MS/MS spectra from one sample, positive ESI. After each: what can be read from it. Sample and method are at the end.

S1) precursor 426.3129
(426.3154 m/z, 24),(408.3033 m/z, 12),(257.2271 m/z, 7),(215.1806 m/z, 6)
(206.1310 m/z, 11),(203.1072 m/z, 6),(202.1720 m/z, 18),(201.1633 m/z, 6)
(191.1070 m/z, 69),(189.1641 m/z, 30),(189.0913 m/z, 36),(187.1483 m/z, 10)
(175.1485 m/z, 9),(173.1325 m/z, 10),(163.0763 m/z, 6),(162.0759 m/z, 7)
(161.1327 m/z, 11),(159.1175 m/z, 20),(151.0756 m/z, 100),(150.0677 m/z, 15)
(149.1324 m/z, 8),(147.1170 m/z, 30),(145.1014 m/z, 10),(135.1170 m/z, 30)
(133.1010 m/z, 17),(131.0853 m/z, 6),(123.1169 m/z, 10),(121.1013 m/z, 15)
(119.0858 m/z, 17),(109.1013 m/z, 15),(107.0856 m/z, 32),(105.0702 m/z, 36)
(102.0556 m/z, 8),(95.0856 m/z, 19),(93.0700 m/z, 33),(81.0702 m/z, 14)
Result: Losses from the precursor: H2O to 408.3033. Low-mass fragments fit 173.1325 C13H17+, 161.1327 C12H17+, 159.1175 C12H15+, 149.1324 C11H17+, 147.1170 C11H15+, 145.1014 C11H13+, 135.1170 C10H15+, 133.1010 C10H13+, 131.0853 C10H11+, 123.1169 C9H15+, 121.1013 C9H13+, 119.0858 C9H11+, 109.1013 C8H13+, 107.0856 C8H11+, 105.0702 C8H9+, 102.0556 C4H8NO2+, 95.0856 C7H11+, 93.0700 C7H9+, 81.0702 C6H9+. Tentative formulas, best first: C24H45NO3P+, score 0.25; C26H40N3O2+, score 0.12. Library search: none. Retention 446 s.

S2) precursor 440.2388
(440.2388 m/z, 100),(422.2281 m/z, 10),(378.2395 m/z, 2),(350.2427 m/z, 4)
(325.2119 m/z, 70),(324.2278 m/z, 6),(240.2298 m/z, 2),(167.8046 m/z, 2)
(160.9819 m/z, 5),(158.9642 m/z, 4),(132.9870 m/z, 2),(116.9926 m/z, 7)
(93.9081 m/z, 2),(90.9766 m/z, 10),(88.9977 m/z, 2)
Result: Losses from the precursor: H2O to 422.2281. Tentative formulas, best first: C21H34N3O7+, score 0.30. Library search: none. Retention 388 s.

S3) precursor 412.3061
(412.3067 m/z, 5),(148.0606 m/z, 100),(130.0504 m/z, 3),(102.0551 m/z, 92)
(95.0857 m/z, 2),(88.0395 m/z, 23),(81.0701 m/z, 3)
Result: C23H42NO5+; most likely C23H41NO5 as [M+H]+. No structure assigned. Estimated probability 0.99. Retention 441 s.
Assigned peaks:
- m/z 88.0395 C3H6NO2+
- m/z 102.0551 C4H8NO2+
- m/z 148.0606 C5H10NO4+
- m/z 412.3067 C23H42NO5+ precursor

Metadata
Sample origin: Mus musculus
Acquired on: Q Exactive
Run details: method: LC-MS/MS positive mode, Q Exactive, C18; material: feces; extract: 50% methanol in water
Study: Sex differences in HCC mouse fecal
